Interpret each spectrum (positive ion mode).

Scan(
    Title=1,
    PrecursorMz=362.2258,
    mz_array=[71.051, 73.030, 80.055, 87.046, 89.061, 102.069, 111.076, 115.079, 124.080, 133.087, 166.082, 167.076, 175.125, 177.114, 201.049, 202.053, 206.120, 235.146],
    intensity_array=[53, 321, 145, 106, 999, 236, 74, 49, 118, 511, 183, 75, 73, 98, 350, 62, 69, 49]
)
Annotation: Fragments with one fitting formula: 89.061 C4H9O2+, 87.046 C4H7O2+, 73.030 C3H5O2+. Possible markers: 89.061 (polyethylene glycol unit). No confident formula. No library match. Retention 4.1 min.

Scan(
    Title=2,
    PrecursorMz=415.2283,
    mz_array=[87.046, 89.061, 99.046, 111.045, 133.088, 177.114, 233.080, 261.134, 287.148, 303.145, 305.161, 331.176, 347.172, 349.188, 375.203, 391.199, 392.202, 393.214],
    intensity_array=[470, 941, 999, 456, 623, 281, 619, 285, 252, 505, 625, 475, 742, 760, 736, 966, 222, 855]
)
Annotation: Fragments with one fitting formula: 89.061 C4H9O2+, 87.046 C4H7O2+. Possible markers: 89.061 (polyethylene glycol unit). No confident formula. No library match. Retention 4.2 min.

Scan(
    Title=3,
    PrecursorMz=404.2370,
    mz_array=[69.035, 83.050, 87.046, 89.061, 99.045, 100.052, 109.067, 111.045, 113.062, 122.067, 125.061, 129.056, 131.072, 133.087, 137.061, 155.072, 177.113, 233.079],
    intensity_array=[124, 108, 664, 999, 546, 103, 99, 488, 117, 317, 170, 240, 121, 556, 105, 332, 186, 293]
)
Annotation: Fragments with one fitting formula: 89.061 C4H9O2+, 87.046 C4H7O2+. Possible markers: 89.061 (polyethylene glycol unit). No confident formula. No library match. Retention 4.2 min.

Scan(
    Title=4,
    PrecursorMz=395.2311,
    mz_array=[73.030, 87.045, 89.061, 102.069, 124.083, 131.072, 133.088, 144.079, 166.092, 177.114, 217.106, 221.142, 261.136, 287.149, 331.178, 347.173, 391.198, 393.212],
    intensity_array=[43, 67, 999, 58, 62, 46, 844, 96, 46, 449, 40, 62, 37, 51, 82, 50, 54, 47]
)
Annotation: Probably not a sample metabolite as such: magnesium adduct ion, MgC18H33N3O5+. Retention 4.2 min.

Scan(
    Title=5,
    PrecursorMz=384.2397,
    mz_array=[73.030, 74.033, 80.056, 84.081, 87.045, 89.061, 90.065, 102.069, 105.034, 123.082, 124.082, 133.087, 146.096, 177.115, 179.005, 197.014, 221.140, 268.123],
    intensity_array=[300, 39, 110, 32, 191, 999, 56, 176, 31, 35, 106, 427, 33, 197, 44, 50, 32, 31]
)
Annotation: Fragments with one fitting formula: 89.061 C4H9O2+, 87.045 C4H7O2+, 73.030 C3H5O2+. Possible markers: 89.061 (polyethylene glycol unit). No confident formula. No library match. Retention 4.2 min.

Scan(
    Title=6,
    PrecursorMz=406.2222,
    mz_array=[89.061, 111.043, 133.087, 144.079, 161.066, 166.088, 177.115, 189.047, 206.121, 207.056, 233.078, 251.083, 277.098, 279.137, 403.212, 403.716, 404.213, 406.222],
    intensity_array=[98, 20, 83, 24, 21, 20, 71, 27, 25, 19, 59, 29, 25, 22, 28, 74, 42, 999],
    label=["", "C6H7O2+", "", "", "", "C9H12NO2+", "", "", "C12H16NO2+", "", "", "", "", "C19H19O2+", "", "", "", "precursor"]
)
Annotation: Best ion formula, uncertain: C22H32NO6+. Another ion of the same compound would help confirm this. Retention 4.2 min.

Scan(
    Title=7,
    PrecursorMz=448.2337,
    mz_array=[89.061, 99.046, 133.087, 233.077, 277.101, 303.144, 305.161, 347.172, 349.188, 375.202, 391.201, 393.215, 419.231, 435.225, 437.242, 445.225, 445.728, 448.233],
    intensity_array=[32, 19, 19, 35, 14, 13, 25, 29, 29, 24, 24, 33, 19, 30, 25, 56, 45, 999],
    label=["C4H9O2+", "C5H7O2+", "C6H13O3+", "C11H14NaO4+", "", "", "", "", "", "", "", "", "", "", "", "", "", "precursor"]
)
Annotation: Best ion formula, uncertain: C22H35NNaO7+. Another ion of the same compound would help confirm this. Retention 4.2 min.

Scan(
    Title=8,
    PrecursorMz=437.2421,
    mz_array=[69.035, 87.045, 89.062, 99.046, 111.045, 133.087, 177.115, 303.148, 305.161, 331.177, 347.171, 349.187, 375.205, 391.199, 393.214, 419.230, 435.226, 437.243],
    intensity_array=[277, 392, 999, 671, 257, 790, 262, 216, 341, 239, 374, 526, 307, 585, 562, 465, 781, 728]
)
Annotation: Precursor loses H2O to 419.230, C2H6O to 391.199. Candidate ion formulas, none certain: C20H37O10+, score 0.77; C21H33N4O6+, score 0.12. Top candidate: [M+H]+ of C20H36O10. Under C20H37O10+: fragments: 419.230 C20H35O9+, 393.214 C18H33O9+, 391.199 C18H31O9+, 375.205 C18H31O8+, 349.187 C16H29O8+, 347.171 C16H27O8+, 331.177 C16H27O7+, 305.161 C14H25O7+, 303.148 C14H23O7+, 177.115 C8H17O4+, 133.087 C6H13O3+, 111.045 C6H7O2+, 99.046 C5H7O2+, 89.062 C4H9O2+, 87.045 C4H7O2+, 69.035 C4H5O+. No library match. Retention 4.2 min.

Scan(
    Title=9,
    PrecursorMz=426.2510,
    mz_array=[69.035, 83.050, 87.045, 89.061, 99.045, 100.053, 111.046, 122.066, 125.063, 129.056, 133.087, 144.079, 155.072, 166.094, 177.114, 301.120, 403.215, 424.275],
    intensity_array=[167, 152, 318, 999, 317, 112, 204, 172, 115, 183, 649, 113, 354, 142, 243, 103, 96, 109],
    label=["C4H5O+", "C5H7O+", "C4H7O2+", "C4H9O2+", "C5H7O2+", "", "C6H7O2+", "", "", "C6H9O3+", "C6H13O3+", "", "C8H11O3+", "", "C8H17O4+", "", "", ""]
)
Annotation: Best ion formula, uncertain: C22H36NO7+. A better scan would help confirm this. Retention 4.2 min.

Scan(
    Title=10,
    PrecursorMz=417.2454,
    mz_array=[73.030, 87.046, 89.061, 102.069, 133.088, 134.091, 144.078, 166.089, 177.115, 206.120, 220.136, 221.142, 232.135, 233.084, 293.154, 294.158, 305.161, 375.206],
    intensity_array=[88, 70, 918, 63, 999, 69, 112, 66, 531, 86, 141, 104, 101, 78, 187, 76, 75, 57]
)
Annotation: Probably not a sample metabolite as such: magnesium adduct ion, MgC13H37N4O9+. Retention 4.2 min.

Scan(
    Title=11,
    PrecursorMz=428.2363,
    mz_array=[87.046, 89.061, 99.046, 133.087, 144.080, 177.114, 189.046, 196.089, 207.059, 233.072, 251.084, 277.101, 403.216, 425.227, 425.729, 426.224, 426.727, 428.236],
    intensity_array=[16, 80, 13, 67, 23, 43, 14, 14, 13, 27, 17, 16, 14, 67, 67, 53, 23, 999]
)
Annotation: Fragments with one fitting formula: 89.061 C4H9O2+, 87.046 C4H7O2+. Possible markers: 89.061 (polyethylene glycol unit). No confident formula. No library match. Retention 4.2 min.

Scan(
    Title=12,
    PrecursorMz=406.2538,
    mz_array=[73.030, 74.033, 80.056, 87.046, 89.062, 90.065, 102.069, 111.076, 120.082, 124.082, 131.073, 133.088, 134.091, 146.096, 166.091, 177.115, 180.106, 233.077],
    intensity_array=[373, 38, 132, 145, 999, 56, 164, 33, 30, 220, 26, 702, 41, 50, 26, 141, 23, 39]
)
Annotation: Fragments with one fitting formula: 89.062 C4H9O2+, 87.046 C4H7O2+, 73.030 C3H5O2+. Possible markers: 89.062 (polyethylene glycol unit). No confident formula. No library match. Retention 4.2 min.

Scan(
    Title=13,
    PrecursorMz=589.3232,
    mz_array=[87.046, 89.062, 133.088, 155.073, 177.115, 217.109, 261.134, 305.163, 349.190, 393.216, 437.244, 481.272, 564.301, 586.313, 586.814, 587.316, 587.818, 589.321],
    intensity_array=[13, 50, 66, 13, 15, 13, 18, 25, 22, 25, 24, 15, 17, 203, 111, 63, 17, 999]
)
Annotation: Fragments with one fitting formula: 89.062 C4H9O2+, 87.046 C4H7O2+. Possible markers: 89.062 (polyethylene glycol unit). No confident formula. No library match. Retention 4.3 min.

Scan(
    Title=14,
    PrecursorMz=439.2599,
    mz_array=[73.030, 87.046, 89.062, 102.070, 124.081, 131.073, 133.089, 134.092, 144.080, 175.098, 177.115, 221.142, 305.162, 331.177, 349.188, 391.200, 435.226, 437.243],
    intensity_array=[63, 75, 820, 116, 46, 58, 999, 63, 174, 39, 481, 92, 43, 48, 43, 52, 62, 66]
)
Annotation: Fragments with one fitting formula: 89.062 C4H9O2+, 87.046 C4H7O2+, 73.030 C3H5O2+. Possible markers: 89.062 (polyethylene glycol unit). No confident formula. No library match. Retention 4.3 min.

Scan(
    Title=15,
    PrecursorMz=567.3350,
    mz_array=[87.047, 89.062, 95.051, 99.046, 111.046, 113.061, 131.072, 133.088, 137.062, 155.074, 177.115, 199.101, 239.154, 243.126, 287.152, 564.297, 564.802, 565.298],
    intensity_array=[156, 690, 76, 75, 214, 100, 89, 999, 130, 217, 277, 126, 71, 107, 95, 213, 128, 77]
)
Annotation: Fragments with one fitting formula: 99.046 C5H7O2+, 89.062 C4H9O2+. Possible markers: 89.062 (polyethylene glycol unit). No confident formula. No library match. Retention 4.3 min.

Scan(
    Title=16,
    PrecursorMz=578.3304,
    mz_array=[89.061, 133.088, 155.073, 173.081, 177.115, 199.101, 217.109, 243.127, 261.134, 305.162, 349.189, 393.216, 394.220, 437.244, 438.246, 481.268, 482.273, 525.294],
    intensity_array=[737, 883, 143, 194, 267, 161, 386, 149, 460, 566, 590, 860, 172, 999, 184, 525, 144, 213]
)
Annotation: Fragments with one fitting formula: 89.061 C4H9O2+. Possible markers: 89.061 (polyethylene glycol unit). No confident formula. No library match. Retention 4.3 min.

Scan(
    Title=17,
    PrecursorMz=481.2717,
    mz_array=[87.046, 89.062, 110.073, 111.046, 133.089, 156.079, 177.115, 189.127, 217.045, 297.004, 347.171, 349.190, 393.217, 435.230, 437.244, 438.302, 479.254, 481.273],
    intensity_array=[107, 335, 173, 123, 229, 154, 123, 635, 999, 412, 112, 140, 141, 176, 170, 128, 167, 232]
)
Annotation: Precursor loses C2H6O to 435.230. Fragments with one fitting formula: 87.046 C4H7O2+. No confident formula. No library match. Retention 4.3 min.

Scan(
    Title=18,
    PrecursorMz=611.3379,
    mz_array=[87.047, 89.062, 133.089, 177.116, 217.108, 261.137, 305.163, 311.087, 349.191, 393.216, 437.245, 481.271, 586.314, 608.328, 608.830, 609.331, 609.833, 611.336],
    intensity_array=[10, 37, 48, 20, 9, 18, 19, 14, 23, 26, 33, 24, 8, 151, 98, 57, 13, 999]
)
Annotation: Fragments with one fitting formula: 89.062 C4H9O2+, 87.047 C4H7O2+. Possible markers: 89.062 (polyethylene glycol unit). No confident formula. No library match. Retention 4.3 min.

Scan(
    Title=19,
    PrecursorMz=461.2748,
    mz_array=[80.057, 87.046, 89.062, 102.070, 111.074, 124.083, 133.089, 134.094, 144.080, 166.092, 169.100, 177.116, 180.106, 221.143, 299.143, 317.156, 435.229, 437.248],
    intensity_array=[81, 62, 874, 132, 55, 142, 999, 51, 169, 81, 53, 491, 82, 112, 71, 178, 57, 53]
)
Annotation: Fragments with one fitting formula: 89.062 C4H9O2+, 87.046 C4H7O2+. Possible markers: 89.062 (polyethylene glycol unit). No confident formula. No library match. Retention 4.3 min.

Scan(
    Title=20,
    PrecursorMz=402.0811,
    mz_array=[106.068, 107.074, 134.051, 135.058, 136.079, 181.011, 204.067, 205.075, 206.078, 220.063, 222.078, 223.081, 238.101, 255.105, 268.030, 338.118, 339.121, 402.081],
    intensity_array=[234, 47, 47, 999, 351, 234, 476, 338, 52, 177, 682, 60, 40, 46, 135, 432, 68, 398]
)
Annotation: Candidate ion formulas, none certain: C15H20N3O6S2+, score 0.12; C17H22Cl2N3O2S+, score 0.08. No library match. Retention 4.3 min.

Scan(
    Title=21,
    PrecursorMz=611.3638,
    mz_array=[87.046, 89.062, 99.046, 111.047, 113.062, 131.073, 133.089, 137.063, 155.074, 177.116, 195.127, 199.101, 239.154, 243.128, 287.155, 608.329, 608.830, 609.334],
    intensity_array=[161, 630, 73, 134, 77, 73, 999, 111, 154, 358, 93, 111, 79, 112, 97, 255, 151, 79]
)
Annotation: Fragments with one fitting formula: 113.062 C6H9O2+, 99.046 C5H7O2+, 89.062 C4H9O2+, 87.046 C4H7O2+. Possible markers: 89.062 (polyethylene glycol unit). No confident formula. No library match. Retention 4.4 min.

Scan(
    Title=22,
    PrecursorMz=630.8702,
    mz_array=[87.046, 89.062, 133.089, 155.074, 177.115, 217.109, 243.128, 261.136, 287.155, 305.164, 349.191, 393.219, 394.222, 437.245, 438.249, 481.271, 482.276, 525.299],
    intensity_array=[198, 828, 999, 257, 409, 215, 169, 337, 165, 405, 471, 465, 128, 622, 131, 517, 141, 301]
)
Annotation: Fragments with one fitting formula: 87.046 C4H7O2+. No confident formula. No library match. Retention 4.4 min.

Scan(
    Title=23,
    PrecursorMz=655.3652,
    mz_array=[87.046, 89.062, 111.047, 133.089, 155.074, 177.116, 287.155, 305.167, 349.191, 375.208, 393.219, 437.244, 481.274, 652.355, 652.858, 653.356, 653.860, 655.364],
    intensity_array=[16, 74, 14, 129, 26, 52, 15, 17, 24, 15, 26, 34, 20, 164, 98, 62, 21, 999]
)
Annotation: Fragments with one fitting formula: 89.062 C4H9O2+, 87.046 C4H7O2+. Possible markers: 89.062 (polyethylene glycol unit). No confident formula. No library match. Retention 4.4 min.

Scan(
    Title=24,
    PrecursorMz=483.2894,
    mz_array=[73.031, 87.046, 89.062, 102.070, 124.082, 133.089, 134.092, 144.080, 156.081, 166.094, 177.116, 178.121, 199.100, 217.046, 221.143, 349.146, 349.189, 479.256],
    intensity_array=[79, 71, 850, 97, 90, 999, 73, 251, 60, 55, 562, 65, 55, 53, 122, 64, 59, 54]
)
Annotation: Fragments with one fitting formula: 89.062 C4H9O2+, 87.046 C4H7O2+. Possible markers: 89.062 (polyethylene glycol unit). No confident formula. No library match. Retention 4.4 min.

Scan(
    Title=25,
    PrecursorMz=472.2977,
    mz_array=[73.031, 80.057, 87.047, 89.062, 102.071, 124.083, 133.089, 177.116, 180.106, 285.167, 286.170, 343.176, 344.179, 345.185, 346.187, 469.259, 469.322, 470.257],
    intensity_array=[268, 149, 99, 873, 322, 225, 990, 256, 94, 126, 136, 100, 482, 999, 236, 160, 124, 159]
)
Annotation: Fragments with one fitting formula: 89.062 C4H9O2+. Possible markers: 89.062 (polyethylene glycol unit). No confident formula. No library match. Retention 4.4 min.

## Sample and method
Species: Homo sapiens
Acquired on: maXis
Extract: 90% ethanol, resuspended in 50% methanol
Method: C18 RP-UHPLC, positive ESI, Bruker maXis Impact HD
Material: feces (swab extract)
Study: feeding study
